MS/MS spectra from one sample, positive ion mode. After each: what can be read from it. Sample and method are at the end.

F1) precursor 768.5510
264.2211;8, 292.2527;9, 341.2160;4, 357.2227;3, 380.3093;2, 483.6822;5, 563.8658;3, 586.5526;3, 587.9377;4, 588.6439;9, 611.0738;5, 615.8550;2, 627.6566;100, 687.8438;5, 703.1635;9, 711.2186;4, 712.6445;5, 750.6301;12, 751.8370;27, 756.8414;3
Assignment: Best ion formula, uncertain: C43H79NO8P+. Some main peaks are unassigned, so the spectrum may be mixed. RT = 4269 s

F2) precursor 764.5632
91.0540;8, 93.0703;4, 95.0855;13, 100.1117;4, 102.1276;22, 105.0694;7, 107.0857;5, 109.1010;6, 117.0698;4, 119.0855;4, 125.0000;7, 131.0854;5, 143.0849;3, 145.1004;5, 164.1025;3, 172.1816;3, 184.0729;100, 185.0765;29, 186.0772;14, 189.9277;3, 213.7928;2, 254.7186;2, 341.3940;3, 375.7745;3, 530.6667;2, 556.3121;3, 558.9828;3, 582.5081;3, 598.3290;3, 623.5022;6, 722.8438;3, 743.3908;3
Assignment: Fragments with one fitting formula: 145.1004 C11H13+, 131.0854 C10H11+, 109.1010 C8H13+, 105.0694 C8H9+, 102.1276 C6H16N+, 95.0855 C7H11+, 91.0540 C7H7+. RT = 5015 s

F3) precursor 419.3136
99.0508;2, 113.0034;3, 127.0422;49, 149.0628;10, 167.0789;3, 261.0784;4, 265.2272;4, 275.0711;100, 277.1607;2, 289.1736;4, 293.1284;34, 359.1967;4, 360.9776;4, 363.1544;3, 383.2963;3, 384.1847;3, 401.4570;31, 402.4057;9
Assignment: Best ion formula, uncertain: C26H43O4+. Another ion of the same compound would help confirm this. Some main peaks are unassigned, so the spectrum may be mixed. RT = 4438 s

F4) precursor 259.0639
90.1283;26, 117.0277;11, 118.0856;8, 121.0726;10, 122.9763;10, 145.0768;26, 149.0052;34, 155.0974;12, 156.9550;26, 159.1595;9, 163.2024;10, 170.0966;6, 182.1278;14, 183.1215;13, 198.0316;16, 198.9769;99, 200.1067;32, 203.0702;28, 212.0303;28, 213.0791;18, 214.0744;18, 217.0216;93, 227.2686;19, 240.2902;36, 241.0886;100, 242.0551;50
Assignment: Fragments with one fitting formula: 170.0966 C12H12N+. RT = 5355 s

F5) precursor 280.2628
93.0697;7 [C7H9+], 95.0854;33 [C7H11+], 97.1010;14 [C7H13+], 100.0754;8 [C5H10NO+], 107.0854;9 [C8H11+], 109.1010;32 [C8H13+], 111.1167;7 [C8H15+], 114.0911;15 [C6H12NO+], 119.0853;9 [C9H11+], 121.1010;15 [C9H13+], 123.1166;23 [C9H15+], 125.0959;7 [C8H13O+], 128.1068;12 [C7H14NO+], 133.1009;16 [C10H13+], 135.1166;18 [C10H15+], 137.1322;12 [C10H17+], 139.1111;6 [C9H15O+], 142.1222;9 [C8H16NO+], 147.1165;14 [C11H15+], 149.1322;18 [C11H17+], 151.1112;6 [C10H15O+], 151.1477;13 [C11H19+], 156.1380;8 [C9H18NO+], 161.1321;15, 163.1478;15 [C12H19+], 165.1633;13 [C12H21+], 167.1429;6 [C11H19O+], 170.1535;6 [C10H20NO+], 175.1477;14, 179.1791;9 [C13H23+], 184.1694;8 [C11H22NO+ loss of C7H12], 189.1633;9, 221.2258;8 [C16H29+ loss of C2H5NO], 245.2257;86 [C18H29+ loss of H2O + NH3], 263.2365;100 [C18H31O+ loss of NH3], 280.2625;84 [C18H34NO+ (precursor)]
Assignment: Likely formula C18H33NO ([M+H]+, ion C18H34NO+). Likely class: Fatty Acyls. RT = 4848 s

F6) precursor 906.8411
577.5667;14, 579.5322;42 [C37H71O4+], 605.5837;100 [C40H77O3+], 607.5751;38, 633.6420;28, 889.8912;11
Assignment: Best ion formula, uncertain: C57H112NO6+. RT = 4370 s

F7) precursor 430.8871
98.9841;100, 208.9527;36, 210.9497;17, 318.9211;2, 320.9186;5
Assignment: Likely inorganic or metal-containing ion. RT = 4617 s

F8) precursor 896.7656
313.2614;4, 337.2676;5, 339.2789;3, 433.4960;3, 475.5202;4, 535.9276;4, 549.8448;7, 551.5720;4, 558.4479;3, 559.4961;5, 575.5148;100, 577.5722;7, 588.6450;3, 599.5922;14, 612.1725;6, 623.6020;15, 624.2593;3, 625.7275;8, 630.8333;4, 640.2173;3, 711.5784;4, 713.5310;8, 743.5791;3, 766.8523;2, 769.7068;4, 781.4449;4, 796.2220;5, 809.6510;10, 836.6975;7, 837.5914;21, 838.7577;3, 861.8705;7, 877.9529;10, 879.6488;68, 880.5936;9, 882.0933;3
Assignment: Likely formula C57H98O6 ([M+NH4]+, ion C57H102NO6+). RT = 4196 s

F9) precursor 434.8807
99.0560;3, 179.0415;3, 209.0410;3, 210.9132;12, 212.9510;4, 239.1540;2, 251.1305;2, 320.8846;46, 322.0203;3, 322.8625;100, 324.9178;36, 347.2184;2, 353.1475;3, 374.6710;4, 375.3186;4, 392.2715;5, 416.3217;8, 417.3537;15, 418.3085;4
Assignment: Likely inorganic or metal-containing ion. A better scan would help confirm this. RT = 5252 s

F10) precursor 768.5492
176.0825;2, 184.0767;5, 341.3532;5, 420.1085;3, 502.4097;3, 562.8524;6, 587.7075;6, 625.2827;2, 627.5673;100 [C42H75O3+], 670.6498;2, 706.2522;2, 711.6775;7, 725.6334;5, 733.8333;4, 738.9188;2, 750.4302;12
Assignment: Best ion formula, uncertain: C43H79NO8P+. RT = 4452 s

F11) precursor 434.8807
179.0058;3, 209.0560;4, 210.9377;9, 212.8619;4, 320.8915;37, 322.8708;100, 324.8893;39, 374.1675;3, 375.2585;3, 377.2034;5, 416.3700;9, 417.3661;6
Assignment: Likely inorganic or metal-containing ion. A better scan would help confirm this. RT = 5126 s

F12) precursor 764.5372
91.0541;7 [C7H7+], 93.0697;7 [C7H9+], 95.0854;13 [C7H11+], 97.1012;3, 102.1274;10, 105.0694;6 [C8H9+], 107.0854;4 [C8H11+], 109.1008;8 [C8H13+], 117.0695;8 [C9H9+], 119.0852;7 [C9H11+], 121.1007;3, 123.1170;3, 124.9996;6 [C2H6O4P+], 131.0853;11 [C10H11+], 133.1009;2, 145.1008;5 [C11H13+], 184.0729;100 [C5H15NO4P+], 185.0765;27, 186.0772;13, 282.2788;2, 313.2722;5 [C19H37O3+], 354.2843;3, 623.4995;6 [C34H72O7P+]
Assignment: Best ion formula, uncertain: C40H79NO10P+. The call may need more than this one scan. RT = 4747 s

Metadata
Organism: Mus musculus
MS platform: LTQ Orbitrap Velos
Strain: C57BL/6J
Time: 1 days
Extract: MPLEx chloroform/methanol, lipid phase
Method: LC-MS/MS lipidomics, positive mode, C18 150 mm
Material: brain cortex
Treatment: mock (PBS)
Dataset: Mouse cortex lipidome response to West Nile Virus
